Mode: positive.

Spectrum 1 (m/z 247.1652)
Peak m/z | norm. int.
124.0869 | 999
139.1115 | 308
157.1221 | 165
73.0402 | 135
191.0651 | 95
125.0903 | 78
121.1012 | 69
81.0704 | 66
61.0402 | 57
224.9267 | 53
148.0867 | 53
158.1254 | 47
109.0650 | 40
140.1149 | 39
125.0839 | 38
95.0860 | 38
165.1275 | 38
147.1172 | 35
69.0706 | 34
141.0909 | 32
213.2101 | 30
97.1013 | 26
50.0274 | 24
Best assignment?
Tentative composition C12H19N6+. This scan alone may not settle the call. Retention 3.0 min.
Annotated peaks: 148.0867 C8H10N3+ loss of C4H9N3 | 124.0869 C6H10N3+ loss of C6H9N3 | 81.0704 C6H9+ loss of C6H10N6

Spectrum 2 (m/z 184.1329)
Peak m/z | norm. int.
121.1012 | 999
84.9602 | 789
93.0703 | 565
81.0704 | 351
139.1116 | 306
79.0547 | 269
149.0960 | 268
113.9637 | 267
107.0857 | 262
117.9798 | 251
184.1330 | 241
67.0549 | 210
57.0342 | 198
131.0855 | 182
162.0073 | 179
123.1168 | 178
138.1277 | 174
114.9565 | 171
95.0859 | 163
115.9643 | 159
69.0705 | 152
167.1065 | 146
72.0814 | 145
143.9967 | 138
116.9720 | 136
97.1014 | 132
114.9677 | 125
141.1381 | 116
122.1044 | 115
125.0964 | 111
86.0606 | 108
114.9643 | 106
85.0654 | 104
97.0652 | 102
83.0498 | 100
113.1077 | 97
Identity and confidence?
C10H18NO2+; most likely C10H14O2 as [M+NH4]+. No structure assigned. Retention 2.9 min.
Annotated peaks: 184.1330 precursor | 167.1065 C10H15O2+ loss of NH3 | 149.0960 C10H13O+ loss of H2O + NH3 | 139.1116 C9H15O+ loss of CH3NO | 131.0855 C10H11+ loss of 2 H2O + NH3 | 125.0964 C8H13O+ loss of C2H5NO | 123.1168 C9H15+ loss of CH3NO2 | 121.1012 C9H13+ loss of CH5NO2 | 107.0857 C8H11+ loss of C2H7NO2 | 97.1014 C7H13+ loss of C3H5NO2 | 97.0652 C6H9O+ loss of C4H9NO | 95.0859 C7H11+ loss of C3H7NO2 | 93.0703 C7H9+ loss of C3H9NO2 | 85.0654 C5H9O+ loss of C5H9NO | 83.0498 C5H7O+ loss of C5H11NO | 81.0704 C6H9+ loss of C4H9NO2 | 79.0547 C6H7+ loss of C4H11NO2 | 69.0705 C5H9+ loss of C5H9NO2 | 67.0549 C5H7+ loss of C5H11NO2 | 57.0342 C3H5O+ loss of C7H13NO

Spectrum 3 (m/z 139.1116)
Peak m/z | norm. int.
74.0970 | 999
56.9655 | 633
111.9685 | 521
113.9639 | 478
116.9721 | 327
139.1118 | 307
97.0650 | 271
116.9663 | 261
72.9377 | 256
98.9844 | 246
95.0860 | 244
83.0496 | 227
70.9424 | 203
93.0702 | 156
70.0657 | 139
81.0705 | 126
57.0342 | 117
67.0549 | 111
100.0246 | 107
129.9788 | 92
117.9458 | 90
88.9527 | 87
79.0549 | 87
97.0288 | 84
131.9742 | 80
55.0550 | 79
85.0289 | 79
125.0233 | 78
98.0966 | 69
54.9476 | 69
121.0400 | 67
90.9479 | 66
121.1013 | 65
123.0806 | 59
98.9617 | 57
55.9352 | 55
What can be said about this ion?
Precursor loses C3H6 to 97.0650, C2H6O to 93.0702, C4H8 to 83.0496. Small ions: 123.0806 C8H11O+, 121.1013 C9H13+, 98.0966 C6H12N+, 97.0650 C6H9O+, 95.0860 C7H11+, 93.0702 C7H9+, 83.0496 C5H7O+. No confident formula. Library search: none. Retention 2.8 min.

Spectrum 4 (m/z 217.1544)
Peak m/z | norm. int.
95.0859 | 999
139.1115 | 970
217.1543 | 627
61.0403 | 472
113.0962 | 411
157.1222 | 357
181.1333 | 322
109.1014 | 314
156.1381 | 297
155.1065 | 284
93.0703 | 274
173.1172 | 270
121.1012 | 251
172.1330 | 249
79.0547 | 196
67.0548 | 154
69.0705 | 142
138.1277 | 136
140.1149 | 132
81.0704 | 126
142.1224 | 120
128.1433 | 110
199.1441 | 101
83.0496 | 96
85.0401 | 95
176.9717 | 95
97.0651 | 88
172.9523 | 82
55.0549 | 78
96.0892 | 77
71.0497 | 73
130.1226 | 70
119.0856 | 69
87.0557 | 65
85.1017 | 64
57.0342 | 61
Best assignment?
C10H21N2O3+; most likely C10H20N2O3 as [M+H]+. No structure assigned. Retention 2.8 min.
Annotated peaks: 217.1543 precursor | 199.1441 C10H19N2O2+ loss of H2O | 181.1333 C10H17N2O+ loss of 2 H2O | 173.1172 C9H17O3+ loss of CH4N2 | 172.1330 C9H18NO2+ loss of CH3NO | 157.1222 C9H17O2+ loss of CH4N2O | 156.1381 C9H18NO+ loss of CH3NO2 | 155.1065 C9H15O2+ loss of CH6N2O | 142.1224 C8H16NO+ loss of C2H5NO2 | 139.1115 C9H15O+ loss of CH6N2O2 | 138.1277 C9H16N+ loss of CH5NO3 | 130.1226 C7H16NO+ loss of C3H5NO2 | 128.1433 C8H18N+ loss of C2H3NO3 | 121.1012 C9H13+ loss of CH8N2O3 | 119.0856 C9H11+ loss of CH10N2O3 | 113.0962 C7H13O+ loss of C3H8N2O2 | 109.1014 C8H13+ loss of C2H8N2O3 | 97.0651 C6H9O+ loss of C4H12N2O2 | 95.0859 C7H11+ loss of C3H10N2O3 | 93.0703 C7H9+ loss of C3H12N2O3 | 87.0557 C3H7N2O+ loss of C7H14O2 | 85.1017 C6H13+ loss of C4H8N2O3 | 85.0401 C3H5N2O+ loss of C7H16O2 | 83.0496 C5H7O+ loss of C5H14N2O2 | 81.0704 C6H9+ loss of C4H12N2O3 | 79.0547 C6H7+ loss of C4H14N2O3 | 71.0497 C4H7O+ loss of C6H14N2O2 | 69.0705 C5H9+ loss of C5H12N2O3 | 67.0548 C5H7+ loss of C5H14N2O3 | 57.0342 C3H5O+ loss of C7H16N2O2 | 55.0549 C4H7+ loss of C6H14N2O3

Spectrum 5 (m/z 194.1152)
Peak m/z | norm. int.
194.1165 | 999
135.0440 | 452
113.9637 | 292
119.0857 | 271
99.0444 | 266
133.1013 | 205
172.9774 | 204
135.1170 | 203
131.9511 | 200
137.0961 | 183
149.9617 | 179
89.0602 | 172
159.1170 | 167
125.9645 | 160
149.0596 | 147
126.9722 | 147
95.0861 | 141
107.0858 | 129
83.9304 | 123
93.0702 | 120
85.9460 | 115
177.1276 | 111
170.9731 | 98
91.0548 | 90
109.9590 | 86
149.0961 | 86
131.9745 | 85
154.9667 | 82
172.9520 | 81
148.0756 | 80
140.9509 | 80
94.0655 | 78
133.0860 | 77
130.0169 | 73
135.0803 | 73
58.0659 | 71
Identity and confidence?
Small ions: 133.0860 C6H13O3+, 99.0444 C5H7O2+, 89.0602 C4H9O2+. No confident formula. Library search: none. Retention 3.0 min.

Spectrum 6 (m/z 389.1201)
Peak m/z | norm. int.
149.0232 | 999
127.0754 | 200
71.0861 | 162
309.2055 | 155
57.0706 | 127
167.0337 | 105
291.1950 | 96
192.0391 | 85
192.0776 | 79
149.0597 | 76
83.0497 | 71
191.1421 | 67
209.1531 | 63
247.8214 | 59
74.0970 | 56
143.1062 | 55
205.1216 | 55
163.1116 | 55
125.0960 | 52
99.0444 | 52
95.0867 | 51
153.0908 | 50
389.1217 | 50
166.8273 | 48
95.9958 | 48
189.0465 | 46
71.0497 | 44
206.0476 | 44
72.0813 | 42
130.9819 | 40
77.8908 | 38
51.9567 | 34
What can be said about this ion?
C18H22NaO8+; most likely C18H22O8 as [M+Na]+. No structure assigned. This scan alone may not settle the call. Retention 2.8 min.
Annotated peaks: 389.1217 precursor | 205.1216 C13H17O2+ loss of C5H5NaO6 | 167.0337 C8H7O4+ | 163.1116 C11H15O+ | 153.0908 C9H13O2+ | 149.0597 C9H9O2+ | 149.0232 C8H5O3+ | 143.1062 C8H15O2+ | 127.0754 C7H11O2+ | 125.0960 C8H13O+ | 99.0444 C5H7O2+ | 83.0497 C5H7O+ | 71.0861 C5H11+ | 71.0497 C4H7O+ | 57.0706 C4H9+

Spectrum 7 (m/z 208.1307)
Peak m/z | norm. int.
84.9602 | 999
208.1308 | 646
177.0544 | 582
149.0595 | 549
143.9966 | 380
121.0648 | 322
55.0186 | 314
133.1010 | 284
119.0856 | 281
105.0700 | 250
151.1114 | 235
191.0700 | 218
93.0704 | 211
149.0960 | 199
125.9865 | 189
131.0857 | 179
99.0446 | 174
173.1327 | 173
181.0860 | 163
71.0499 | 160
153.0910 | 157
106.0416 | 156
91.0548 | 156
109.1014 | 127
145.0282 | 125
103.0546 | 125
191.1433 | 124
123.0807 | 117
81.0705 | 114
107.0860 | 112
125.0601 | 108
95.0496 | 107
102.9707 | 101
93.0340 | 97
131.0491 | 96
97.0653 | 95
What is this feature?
Ion formula C10H19NNaO2+; adduct and structure open. This ion alone may not settle the call. Retention 3.0 min.

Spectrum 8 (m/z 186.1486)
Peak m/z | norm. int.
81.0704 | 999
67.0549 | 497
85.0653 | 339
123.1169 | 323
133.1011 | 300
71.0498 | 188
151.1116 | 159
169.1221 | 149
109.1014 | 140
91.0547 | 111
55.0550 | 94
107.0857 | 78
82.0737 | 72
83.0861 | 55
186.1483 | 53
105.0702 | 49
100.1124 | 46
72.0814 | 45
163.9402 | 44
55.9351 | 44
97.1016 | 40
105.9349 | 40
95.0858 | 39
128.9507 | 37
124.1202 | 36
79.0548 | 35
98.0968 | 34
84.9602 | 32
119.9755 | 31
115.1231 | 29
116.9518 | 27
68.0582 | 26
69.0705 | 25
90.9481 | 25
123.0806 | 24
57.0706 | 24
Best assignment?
C10H20NO2+; most likely C10H16O2 as [M+NH4]+. No structure assigned. Retention 3.1 min.
Annotated peaks: 186.1483 precursor | 169.1221 C10H17O2+ loss of NH3 | 151.1116 C10H15O+ loss of H2O + NH3 | 133.1011 C10H13+ loss of 2 H2O + NH3 | 123.1169 C9H15+ loss of CH5NO2 | 109.1014 C8H13+ loss of C2H7NO2 | 107.0857 C8H11+ loss of C2H9NO2 | 105.0702 C8H9+ loss of C2H11NO2 | 97.1016 C7H13+ loss of C3H7NO2 | 91.0547 C7H7+ loss of C3H13NO2 | 85.0653 C5H9O+ loss of C5H11NO | 83.0861 C6H11+ loss of C4H9NO2 | 81.0704 C6H9+ loss of C4H11NO2 | 71.0498 C4H7O+ loss of C6H13NO | 67.0549 C5H7+ loss of C5H13NO2 | 55.0550 C4H7+ loss of C6H13NO2

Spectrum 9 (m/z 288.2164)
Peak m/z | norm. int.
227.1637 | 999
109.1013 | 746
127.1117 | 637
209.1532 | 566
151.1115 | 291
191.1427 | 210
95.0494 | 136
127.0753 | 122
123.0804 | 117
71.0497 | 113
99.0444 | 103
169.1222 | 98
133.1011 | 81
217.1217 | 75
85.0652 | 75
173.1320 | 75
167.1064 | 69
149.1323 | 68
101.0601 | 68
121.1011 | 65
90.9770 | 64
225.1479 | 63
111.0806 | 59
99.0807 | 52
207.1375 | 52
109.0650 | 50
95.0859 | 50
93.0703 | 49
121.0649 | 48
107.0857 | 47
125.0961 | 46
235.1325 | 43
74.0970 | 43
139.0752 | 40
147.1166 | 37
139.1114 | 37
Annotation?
Tentative composition C15H30NO4+. Retention 2.8 min.
Annotated peaks: 227.1637 C13H23O3+ loss of C2H7NO | 225.1479 C13H21O3+ loss of C2H9NO | 209.1532 C13H21O2+ loss of C2H9NO2 | 207.1375 C13H19O2+ loss of C2H11NO2 | 191.1427 C13H19O+ loss of C2H11NO3 | 173.1320 C13H17+ loss of C2H13NO4 | 169.1222 C10H17O2+ loss of C5H13NO2 | 151.1115 C10H15O+ loss of C5H15NO3 | 149.1323 C11H17+ loss of C4H13NO4 | 133.1011 C10H13+ loss of C5H17NO4 | 127.1117 C8H15O+ loss of C7H15NO3 | 127.0753 C7H11O2+ loss of C8H19NO2 | 125.0961 C8H13O+ loss of C7H17NO3 | 123.0804 C8H11O+ loss of C7H19NO3 | 121.1011 C9H13+ loss of C6H17NO4 | 121.0649 C8H9O+ loss of C7H21NO3 | 111.0806 C7H11O+ loss of C8H19NO3 | 109.1013 C8H13+ loss of C7H17NO4 | 109.0650 C7H9O+ loss of C8H21NO3 | 107.0857 C8H11+ loss of C7H19NO4 | 101.0601 C5H9O2+ loss of C10H21NO2 | 99.0807 C6H11O+ loss of C9H19NO3 | 99.0444 C5H7O2+ loss of C10H23NO2 | 95.0859 C7H11+ loss of C8H19NO4 | 95.0494 C6H7O+ loss of C9H23NO3 | 93.0703 C7H9+ loss of C8H21NO4 | 85.0652 C5H9O+ | 71.0497 C4H7O+

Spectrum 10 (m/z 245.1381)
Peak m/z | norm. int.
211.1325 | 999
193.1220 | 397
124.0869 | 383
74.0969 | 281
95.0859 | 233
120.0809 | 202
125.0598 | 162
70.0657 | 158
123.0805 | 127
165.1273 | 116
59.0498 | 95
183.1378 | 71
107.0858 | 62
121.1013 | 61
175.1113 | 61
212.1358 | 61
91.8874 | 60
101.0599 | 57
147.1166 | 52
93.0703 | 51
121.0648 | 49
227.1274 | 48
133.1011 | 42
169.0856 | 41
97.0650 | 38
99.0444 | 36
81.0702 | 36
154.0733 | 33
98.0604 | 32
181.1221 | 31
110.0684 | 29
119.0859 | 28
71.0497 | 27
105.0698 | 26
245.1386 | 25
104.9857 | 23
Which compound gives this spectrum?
Small ions: 165.1273 C11H17O+, 125.0598 C7H9O2+, 124.0869 C6H10N3+, 123.0805 C8H11O+, 121.1013 C9H13+, 120.0809 C8H10N+, 107.0858 C8H11+, 101.0599 C5H9O2+, 95.0859 C7H11+, 93.0703 C7H9+, 74.0969 C4H12N+. No confident formula. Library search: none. Retention 2.8 min.

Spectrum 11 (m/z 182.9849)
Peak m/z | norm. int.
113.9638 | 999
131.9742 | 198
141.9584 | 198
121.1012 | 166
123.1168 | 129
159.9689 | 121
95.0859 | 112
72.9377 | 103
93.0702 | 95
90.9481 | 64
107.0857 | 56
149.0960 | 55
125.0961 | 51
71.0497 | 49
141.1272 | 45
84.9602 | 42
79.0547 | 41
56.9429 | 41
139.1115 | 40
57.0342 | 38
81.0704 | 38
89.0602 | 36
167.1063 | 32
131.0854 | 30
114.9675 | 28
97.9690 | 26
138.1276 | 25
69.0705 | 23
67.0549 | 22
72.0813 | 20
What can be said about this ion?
Reads as inorganic or metal-containing ion. Retention 2.9 min.

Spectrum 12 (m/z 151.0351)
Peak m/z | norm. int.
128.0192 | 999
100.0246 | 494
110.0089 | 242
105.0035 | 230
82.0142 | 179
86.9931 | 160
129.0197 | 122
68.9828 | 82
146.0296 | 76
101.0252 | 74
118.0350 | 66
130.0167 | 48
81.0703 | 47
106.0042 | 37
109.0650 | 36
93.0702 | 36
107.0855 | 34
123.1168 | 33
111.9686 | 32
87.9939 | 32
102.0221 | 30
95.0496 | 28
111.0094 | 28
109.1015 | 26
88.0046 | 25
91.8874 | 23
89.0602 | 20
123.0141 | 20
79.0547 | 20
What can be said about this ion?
Probably not a sample metabolite as such: magnesium adduct ion, MgC5H7N2O2+. Retention 3.0 min.

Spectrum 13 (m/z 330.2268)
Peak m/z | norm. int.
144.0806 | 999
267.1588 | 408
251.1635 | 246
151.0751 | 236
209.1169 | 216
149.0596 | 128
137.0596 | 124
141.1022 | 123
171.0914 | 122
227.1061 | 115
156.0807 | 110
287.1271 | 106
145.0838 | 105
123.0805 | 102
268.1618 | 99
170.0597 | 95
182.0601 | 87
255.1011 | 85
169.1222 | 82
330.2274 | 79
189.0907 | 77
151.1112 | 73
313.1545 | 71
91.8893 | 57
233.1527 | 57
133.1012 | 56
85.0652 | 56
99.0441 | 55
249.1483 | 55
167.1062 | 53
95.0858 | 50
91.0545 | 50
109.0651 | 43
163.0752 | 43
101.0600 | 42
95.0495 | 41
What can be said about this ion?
Tentative composition C17H32NO5+. This scan alone may not settle the call. Retention 3.0 min.
Annotated peaks: 330.2274 precursor | 267.1588 C15H23O4+ loss of C2H9NO | 251.1635 C15H23O3+ loss of C2H9NO2 | 249.1483 C15H21O3+ loss of C2H11NO2 | 169.1222 C10H17O2+ loss of C7H15NO3 | 167.1062 C10H15O2+ loss of C7H17NO3 | 163.0752 C10H11O2+ loss of C7H21NO3 | 156.0807 C11H10N+ loss of C6H22O5 | 151.1112 C10H15O+ loss of C7H17NO4 | 151.0751 C9H11O2+ loss of C8H21NO3 | 149.0596 C9H9O2+ loss of C8H23NO3 | 137.0596 C8H9O2+ loss of C9H23NO3 | 133.1012 C10H13+ loss of C7H19NO5 | 123.0805 C8H11O+ | 109.0651 C7H9O+ | 101.0600 C5H9O2+ | 99.0441 C5H7O2+ | 95.0858 C7H11+ | 95.0495 C6H7O+ | 91.0545 C7H7+ | 85.0652 C5H9O+

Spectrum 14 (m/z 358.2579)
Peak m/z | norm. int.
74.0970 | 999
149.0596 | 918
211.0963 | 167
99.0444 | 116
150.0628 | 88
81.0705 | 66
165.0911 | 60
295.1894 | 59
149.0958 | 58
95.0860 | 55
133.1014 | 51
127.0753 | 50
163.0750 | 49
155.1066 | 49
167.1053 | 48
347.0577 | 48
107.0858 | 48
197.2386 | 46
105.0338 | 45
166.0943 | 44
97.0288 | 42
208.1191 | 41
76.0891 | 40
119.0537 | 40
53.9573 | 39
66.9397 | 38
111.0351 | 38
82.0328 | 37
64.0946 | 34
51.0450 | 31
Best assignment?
Tentative composition C19H36NO5+. This scan alone may not settle the call. Retention 3.0 min.
Annotated peaks: 165.0911 C10H13O2+ loss of C9H23NO3 | 163.0750 C10H11O2+ loss of C9H25NO3 | 155.1066 C9H15O2+ | 149.0958 C10H13O+ | 149.0596 C9H9O2+ | 133.1014 C10H13+ | 127.0753 C7H11O2+ | 107.0858 C8H11+ | 105.0338 C7H5O+ | 99.0444 C5H7O2+ | 97.0288 C5H5O2+ | 95.0860 C7H11+ | 81.0705 C6H9+ | 74.0970 C4H12N+

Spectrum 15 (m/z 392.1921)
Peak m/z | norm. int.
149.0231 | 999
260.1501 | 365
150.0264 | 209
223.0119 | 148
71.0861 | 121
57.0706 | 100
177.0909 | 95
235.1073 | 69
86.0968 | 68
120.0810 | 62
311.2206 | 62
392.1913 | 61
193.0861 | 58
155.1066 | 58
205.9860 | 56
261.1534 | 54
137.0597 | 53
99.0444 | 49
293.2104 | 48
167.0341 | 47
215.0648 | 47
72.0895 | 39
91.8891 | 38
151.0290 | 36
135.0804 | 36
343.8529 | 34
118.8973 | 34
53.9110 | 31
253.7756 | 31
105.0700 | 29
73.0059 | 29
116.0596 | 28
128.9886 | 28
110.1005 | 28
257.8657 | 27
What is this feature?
Precursor loses C5H8O4 to 260.1501. Small ions: 155.1066 C9H15O2+, 149.0231 C8H5O3+, 137.0597 C8H9O2+, 120.0810 C8H10N+, 86.0968 C5H12N+. No confident formula. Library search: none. Retention 2.8 min.

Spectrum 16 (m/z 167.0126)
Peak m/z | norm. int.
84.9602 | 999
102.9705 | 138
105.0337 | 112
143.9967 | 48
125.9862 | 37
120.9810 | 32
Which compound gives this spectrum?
Reads as inorganic or metal-containing ion. Retention 3.0 min.

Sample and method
Sample origin: Homo sapiens
Mass spectrometer: Q Exactive
Study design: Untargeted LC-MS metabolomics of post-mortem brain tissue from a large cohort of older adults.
Material: brain tissue
Project: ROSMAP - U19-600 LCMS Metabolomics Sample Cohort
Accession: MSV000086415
